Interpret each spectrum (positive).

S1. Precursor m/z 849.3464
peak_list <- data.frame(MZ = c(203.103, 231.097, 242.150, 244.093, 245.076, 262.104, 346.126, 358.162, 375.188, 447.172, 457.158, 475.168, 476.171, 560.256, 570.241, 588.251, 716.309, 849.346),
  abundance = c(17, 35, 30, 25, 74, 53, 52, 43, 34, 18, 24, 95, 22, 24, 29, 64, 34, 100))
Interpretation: Tentative composition C33H53N8O18+. tR 121 s.

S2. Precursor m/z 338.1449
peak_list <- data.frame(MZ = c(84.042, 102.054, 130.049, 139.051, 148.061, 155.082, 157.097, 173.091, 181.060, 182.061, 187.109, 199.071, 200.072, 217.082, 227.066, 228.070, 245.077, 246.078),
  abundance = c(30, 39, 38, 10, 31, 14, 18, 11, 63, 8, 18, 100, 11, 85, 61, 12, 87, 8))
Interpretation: Small ions: 130.049 C5H8NO3+, 102.054 C4H8NO2+. tR 89 s.

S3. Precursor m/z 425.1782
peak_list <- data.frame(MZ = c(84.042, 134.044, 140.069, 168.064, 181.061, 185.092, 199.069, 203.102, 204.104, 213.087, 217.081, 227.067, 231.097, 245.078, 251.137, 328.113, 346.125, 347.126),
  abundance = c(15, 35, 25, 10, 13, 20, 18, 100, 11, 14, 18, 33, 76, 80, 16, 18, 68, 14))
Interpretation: Unassigned. tR 121 s.

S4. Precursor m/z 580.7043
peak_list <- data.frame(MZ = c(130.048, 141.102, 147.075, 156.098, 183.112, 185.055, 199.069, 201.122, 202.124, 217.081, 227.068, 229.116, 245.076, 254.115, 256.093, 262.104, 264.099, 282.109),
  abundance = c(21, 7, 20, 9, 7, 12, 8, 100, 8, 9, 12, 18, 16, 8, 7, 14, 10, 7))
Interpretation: Small ions: 147.075 C5H11N2O3+. tR 83 s.

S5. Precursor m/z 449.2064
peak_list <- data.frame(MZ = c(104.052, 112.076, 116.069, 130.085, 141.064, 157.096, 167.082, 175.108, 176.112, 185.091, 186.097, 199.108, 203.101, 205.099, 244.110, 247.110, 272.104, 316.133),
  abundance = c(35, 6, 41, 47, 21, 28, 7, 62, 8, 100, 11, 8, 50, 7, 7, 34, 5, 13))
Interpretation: [M+H]+ of C18H32N4O7S; a weak lead is CSCCC(NC(=O)C(NC(=O)C(N)C(C)O)C(C)O)C(=O)N1CCCC1C(=O)O or something close to it. Class: Carboxylic acids and derivatives. tR 111 s.
Possible structures for C18H32N4O7S [M+H]+ (probability): CSCCC(NC(=O)C(NC(=O)C(N)C(C)O)C(C)O)C(=O)N1CCCC1C(=O)O 0.60; other 0.40
Peaks: 272.104 C11H18N3O3S+; 247.110 C10H19N2O3S+; 203.101 C8H15N2O4+; 185.091 C8H13N2O3+; 175.108 C7H15N2O3+; 167.082 C8H11N2O2+; 157.096 C7H13N2O2+; 141.064 C6H9N2O2+; 130.085 C6H12NO2+; 116.069 C5H10NO2+; 112.076 C6H10NO+; 104.052 C4H10NS+

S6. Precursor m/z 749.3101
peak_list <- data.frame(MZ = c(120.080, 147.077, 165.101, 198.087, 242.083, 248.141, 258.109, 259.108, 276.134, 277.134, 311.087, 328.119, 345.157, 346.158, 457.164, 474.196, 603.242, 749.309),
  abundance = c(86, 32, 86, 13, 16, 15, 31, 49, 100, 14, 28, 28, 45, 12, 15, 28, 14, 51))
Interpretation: Tentative composition C32H45N8O13+. tR 107 s.
Possible structures for C32H44N8O13 [M+H]+ (probability): C=C(NC(=O)C(CCC(N)=O)NC(=O)C(N)Cc1ccccc1)C(=O)NC(CCC(=O)O)C(=O)NC(CCC(=O)O)C(=O)NC(CCC(N)=O)C(=O)O (in silico) 0.12; other 0.88
Peaks: 749.309 C32H45N8O13+ precursor; 248.141 C18H18N+; 198.087 C8H12N3O3+; 165.101 C9H13N2O+; 147.077 C5H11N2O3+; 120.080 C8H10N+

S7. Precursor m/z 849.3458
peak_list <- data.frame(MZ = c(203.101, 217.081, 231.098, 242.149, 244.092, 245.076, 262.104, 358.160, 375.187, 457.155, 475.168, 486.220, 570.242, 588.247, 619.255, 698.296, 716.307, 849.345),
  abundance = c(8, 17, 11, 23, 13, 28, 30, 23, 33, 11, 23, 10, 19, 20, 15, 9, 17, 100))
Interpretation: Tentative composition C33H53N8O18+. tR 82 s.
Peaks: 849.345 C33H53N8O18+ precursor; 242.149 C11H20N3O3+

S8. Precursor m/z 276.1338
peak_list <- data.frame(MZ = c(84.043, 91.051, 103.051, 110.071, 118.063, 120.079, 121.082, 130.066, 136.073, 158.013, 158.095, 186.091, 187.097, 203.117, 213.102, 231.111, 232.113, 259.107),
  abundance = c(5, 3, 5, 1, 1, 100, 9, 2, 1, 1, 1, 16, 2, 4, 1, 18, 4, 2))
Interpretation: [M+H]+ of C14H17N3O3; a weak lead is Cyclo(S-Phe-S-Gln), NC(=O)CCC1NC(=O)C(Cc2ccccc2)NC1=O or something close to it. Class: Carboxylic acids and derivatives. tR 86 s.
Possible structures for C14H17N3O3 [M+H]+ (probability): Cyclo(S-Phe-S-Gln), NC(=O)CCC1NC(=O)C(Cc2ccccc2)NC1=O 0.66; other 0.34
Peaks: 231.111 C13H15N2O2+; 186.091 C12H12NO+; 120.079 C8H10N+; 103.051 C3H7N2O2+; 84.043 C4H6NO+

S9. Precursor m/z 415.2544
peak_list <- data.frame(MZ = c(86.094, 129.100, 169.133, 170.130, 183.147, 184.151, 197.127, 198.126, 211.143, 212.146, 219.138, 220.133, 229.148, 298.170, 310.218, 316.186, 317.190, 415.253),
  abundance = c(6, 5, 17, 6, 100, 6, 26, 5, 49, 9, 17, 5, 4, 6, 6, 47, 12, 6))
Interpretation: C19H35N4O6+; most likely C19H34N4O6 as [M+H]+. No structure assigned. Class: Polypeptides. tR 91 s.
Peaks: 415.253 C19H35N4O6+ precursor; 316.186 C14H26N3O5+; 310.218 C14H32NO6+; 220.133 C13H18NO2+; 219.138 C14H19O2+; 211.143 C11H19N2O2+; 198.126 C14H16N+; 197.127 C10H17N2O2+; 183.147 C10H19N2O+; 169.133 C9H17N2O+

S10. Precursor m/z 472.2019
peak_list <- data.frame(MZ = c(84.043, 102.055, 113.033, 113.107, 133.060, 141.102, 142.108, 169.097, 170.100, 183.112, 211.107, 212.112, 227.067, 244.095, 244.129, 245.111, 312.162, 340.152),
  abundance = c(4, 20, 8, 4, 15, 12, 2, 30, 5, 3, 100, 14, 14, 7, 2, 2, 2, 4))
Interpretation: Tentative composition C19H30N5O9+. tR 79 s.
Peaks: 244.095 C14H14NO3+; 227.067 C14H11O3+; 211.107 C10H15N2O3+; 169.097 C8H13N2O2+; 141.102 C7H13N2O+; 133.060 C4H9N2O3+; 113.033 C4H5N2O2+; 102.055 C4H8NO2+

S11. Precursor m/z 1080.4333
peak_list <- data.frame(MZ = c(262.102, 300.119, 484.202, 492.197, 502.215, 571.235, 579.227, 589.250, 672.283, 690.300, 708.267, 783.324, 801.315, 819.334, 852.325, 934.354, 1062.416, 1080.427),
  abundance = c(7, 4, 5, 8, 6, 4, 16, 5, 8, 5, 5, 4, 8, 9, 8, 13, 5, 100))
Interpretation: Precursor loses H2O to 1062.416. tR 94 s.

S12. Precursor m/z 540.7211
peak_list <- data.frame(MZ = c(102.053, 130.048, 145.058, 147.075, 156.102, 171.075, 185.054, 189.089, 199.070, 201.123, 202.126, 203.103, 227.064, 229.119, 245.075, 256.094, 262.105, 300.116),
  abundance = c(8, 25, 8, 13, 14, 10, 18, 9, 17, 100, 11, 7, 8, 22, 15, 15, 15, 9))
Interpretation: Small ions: 156.102 C8H14NO2+, 147.075 C5H11N2O3+. tR 92 s.

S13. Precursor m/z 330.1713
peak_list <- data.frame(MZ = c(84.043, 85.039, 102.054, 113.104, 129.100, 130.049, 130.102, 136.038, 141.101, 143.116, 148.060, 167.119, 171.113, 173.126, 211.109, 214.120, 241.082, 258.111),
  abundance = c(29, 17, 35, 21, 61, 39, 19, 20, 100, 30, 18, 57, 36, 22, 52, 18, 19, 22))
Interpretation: Small ions: 102.054 C4H8NO2+, 85.039 C3H5N2O+. tR 115 s.

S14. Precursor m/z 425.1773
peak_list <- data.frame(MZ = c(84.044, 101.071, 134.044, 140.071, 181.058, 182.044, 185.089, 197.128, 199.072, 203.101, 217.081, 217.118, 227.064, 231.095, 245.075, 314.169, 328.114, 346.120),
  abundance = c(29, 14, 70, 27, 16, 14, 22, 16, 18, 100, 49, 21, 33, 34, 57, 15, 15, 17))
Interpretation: Precursor loses C12H20O10 to 101.071. Small ions: 140.071 C7H10NO2+, 101.071 C4H9N2O+, 84.044 C4H6NO+. Commonly read as 84.044 (glutamate or glutamine fragment), though other structures fit. tR 83 s.

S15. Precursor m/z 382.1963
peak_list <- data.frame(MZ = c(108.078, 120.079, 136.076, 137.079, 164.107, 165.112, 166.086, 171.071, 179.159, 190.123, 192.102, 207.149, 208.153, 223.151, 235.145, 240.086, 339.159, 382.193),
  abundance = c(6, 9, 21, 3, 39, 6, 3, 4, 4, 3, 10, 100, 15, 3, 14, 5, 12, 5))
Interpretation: Tentative composition C18H28N3O6+. tR 97 s.
Peaks: 382.193 C18H28N3O6+ precursor; 240.086 C11H14NO5+; 207.149 C12H19N2O+; 192.102 C11H14NO2+; 136.076 C8H10NO+; 120.079 C8H10N+

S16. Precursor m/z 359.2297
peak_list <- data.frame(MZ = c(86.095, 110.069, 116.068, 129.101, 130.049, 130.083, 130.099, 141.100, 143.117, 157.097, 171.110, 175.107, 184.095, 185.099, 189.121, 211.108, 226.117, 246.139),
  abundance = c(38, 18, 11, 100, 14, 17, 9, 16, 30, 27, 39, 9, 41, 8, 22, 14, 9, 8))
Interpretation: Tentative composition C16H31N4O5+. This scan alone may not settle the call. tR 102 s.
Peaks: 226.117 C10H16N3O3+; 189.121 C8H17N2O3+; 184.095 C9H14NO3+; 175.107 C7H15N2O3+; 171.110 C8H15N2O2+; 157.097 C7H13N2O2+; 143.117 C7H15N2O+; 141.100 C7H13N2O+; 130.049 C5H8NO3+; 129.101 C6H13N2O+; 86.095 C5H12N+

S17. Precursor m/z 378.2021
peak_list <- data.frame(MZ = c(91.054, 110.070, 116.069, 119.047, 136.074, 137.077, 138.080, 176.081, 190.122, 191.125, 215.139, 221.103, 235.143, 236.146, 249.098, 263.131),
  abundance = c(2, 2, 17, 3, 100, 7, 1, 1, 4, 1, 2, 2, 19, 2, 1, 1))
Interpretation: [M+H]+ of C19H27N3O5; probably Tyr-Val-Pro, CC(C)C(NC(=O)C(N)Cc1ccc(O)cc1)C(=O)N1CCCC1C(=O)O or a near isomer. Class: Carboxylic acids and derivatives. tR 116 s.
Possible structures for C19H27N3O5 [M+H]+ (probability): Tyr-Val-Pro, CC(C)C(NC(=O)C(N)Cc1ccc(O)cc1)C(=O)N1CCCC1C(=O)O 0.79; other 0.21
Peaks: 235.143 C13H19N2O2+; 136.074 C8H10NO+; 116.069 C5H10NO2+

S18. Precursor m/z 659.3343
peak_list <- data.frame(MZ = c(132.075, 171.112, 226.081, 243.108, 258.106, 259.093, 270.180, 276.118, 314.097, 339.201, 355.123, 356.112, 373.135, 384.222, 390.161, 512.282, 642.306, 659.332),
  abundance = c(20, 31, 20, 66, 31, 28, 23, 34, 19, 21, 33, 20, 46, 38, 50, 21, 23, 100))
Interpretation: C27H47N8O11+; most likely C27H46N8O11 as [M+H]+. No structure assigned. tR 116 s.
Possible structures for C27H46N8O11 [M+H]+ (probability): CCC(C)C(N)C(=O)NCC(=O)NC(C(=O)NC(CC(N)=O)C(=O)NC(CCC(N)=O)C(=O)NC(CCC(=O)O)C(=O)O)C(C)C (in silico) 0.16; other 0.84
Peaks: 659.332 C27H47N8O11+ precursor; 642.306 C27H44N7O11+; 373.135 C14H21N4O8+; 270.180 C13H24N3O3+; 171.112 C8H15N2O2+; 132.075 C4H10N3O2+

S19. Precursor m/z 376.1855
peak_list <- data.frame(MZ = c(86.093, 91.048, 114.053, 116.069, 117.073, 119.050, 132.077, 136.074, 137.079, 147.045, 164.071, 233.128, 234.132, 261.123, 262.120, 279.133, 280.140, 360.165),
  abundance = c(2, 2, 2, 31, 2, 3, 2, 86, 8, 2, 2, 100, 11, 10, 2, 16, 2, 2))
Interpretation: [M+H]+ of C19H25N3O5; a weak lead is Pro-Tyr-Pro, O=C(NC(Cc1ccc(O)cc1)C(=O)N1CCCC1C(=O)O)C1CCCN1 or something close to it. tR 89 s.
Possible structures for C19H25N3O5 [M+H]+ (probability): Pro-Tyr-Pro, O=C(NC(Cc1ccc(O)cc1)C(=O)N1CCCC1C(=O)O)C1CCCN1 0.64; Tyr-Pro-Pro, NC(Cc1ccc(O)cc1)C(=O)N1CCCC1C(=O)N1CCCC1C(=O)O 0.08; other 0.28
Peaks: 279.133 C14H19N2O4+; 261.123 C14H17N2O3+; 233.128 C13H17N2O2+; 136.074 C8H10NO+; 116.069 C5H10NO2+

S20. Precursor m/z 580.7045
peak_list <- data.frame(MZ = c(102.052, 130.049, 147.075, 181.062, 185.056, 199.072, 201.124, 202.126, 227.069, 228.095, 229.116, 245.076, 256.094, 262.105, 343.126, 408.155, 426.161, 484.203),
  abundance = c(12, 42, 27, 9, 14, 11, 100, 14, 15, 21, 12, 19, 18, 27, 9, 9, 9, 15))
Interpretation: Small ions: 130.049 C5H8NO3+. tR 112 s.

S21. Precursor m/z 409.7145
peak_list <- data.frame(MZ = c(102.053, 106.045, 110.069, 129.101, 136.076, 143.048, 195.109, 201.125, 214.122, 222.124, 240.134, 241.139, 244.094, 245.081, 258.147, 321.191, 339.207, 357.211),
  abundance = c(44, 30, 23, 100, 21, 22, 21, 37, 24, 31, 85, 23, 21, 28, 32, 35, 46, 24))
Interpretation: Small ions: 136.076 C8H10NO+, 102.053 C4H8NO2+. Commonly read as 136.076 (tyrosine immonium), though other structures fit. tR 80 s.

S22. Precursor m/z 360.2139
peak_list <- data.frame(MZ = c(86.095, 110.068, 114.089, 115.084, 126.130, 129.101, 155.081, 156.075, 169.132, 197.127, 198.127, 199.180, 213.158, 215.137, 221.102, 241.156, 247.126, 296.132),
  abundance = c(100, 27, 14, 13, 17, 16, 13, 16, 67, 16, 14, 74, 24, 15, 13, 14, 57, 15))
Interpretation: C16H30N3O6+; most likely C16H29N3O6 as [M+H]+. No structure assigned. This scan alone may not settle the call. tR 78 s.
Possible structures for C16H29N3O6 [M+H]+ (probability): Ile-Ile-Asp, CCC(C)C(N)C(=O)NC(C(=O)NC(CC(=O)O)C(=O)O)C(C)CC 0.04; Ile-Leu-Asp, CCC(C)C(N)C(=O)NC(CC(C)C)C(=O)NC(CC(=O)O)C(=O)O 0.04; Leu-Ile-Asp, CCC(C)C(NC(=O)C(N)CC(C)C)C(=O)NC(CC(=O)O)C(=O)O 0.04; Leu-Leu-Asp, CC(C)CC(N)C(=O)NC(CC(C)C)C(=O)NC(CC(=O)O)C(=O)O 0.03; other 0.85
Peaks: 247.126 C10H19N2O5+; 221.102 C9H17O6+; 215.137 C10H19N2O3+; 213.158 C11H21N2O2+; 199.180 C11H23N2O+; 198.127 C14H16N+; 197.127 C10H17N2O2+; 169.132 C9H17N2O+; 156.075 C6H10N3O2+; 155.081 C7H11N2O2+; 129.101 C6H13N2O+; 115.084 C5H11N2O+; 86.095 C5H12N+

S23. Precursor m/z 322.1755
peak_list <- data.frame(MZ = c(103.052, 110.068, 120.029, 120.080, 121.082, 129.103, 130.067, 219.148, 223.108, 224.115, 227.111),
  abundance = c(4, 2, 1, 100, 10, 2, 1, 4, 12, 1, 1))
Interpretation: [M+H]+ of C16H23N3O4; probably Val-Phe-Gly, CC(C)C(N)C(=O)NC(Cc1ccccc1)C(=O)NCC(=O)O or a near isomer. Class: Polypeptides. tR 85 s.
Possible structures for C16H23N3O4 [M+H]+ (probability): Val-Phe-Gly, CC(C)C(N)C(=O)NC(Cc1ccccc1)C(=O)NCC(=O)O 0.75; other 0.25
Peaks: 223.108 C11H15N2O3+; 219.148 C13H19N2O+; 120.080 C8H10N+; 103.052 C8H7+

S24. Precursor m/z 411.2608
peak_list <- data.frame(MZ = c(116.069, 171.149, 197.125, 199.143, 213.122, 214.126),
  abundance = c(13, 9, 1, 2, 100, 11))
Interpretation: [M+H]+ of C20H34N4O5; probably CC(C)C(N)C(=O)NC(C(=O)N1CCCC1C(=O)N1CCCC1C(=O)O)C(C)C or a near isomer. tR 105 s.
Possible structures for C20H34N4O5 [M+H]+ (probability): CC(C)C(N)C(=O)NC(C(=O)N1CCCC1C(=O)N1CCCC1C(=O)O)C(C)C 0.78; other 0.22
Peaks: 213.122 C10H17N2O3+; 171.149 C9H19N2O+; 116.069 C5H10NO2+

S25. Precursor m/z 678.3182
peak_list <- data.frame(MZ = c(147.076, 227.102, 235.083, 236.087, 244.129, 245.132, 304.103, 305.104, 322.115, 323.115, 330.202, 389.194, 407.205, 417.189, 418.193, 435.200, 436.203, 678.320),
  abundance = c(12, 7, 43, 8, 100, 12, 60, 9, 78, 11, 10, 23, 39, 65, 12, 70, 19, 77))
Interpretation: Tentative composition C29H44N9O10+. tR 110 s.
Peaks: 678.320 C29H44N9O10+ precursor; 147.076 C5H11N2O3+

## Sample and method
Source: Staphylococcus aureus
MS platform: impact
Time: 3.75 h
Method: positive polarity, MS2
Medium: CA-MHB
Strain: D592
Title: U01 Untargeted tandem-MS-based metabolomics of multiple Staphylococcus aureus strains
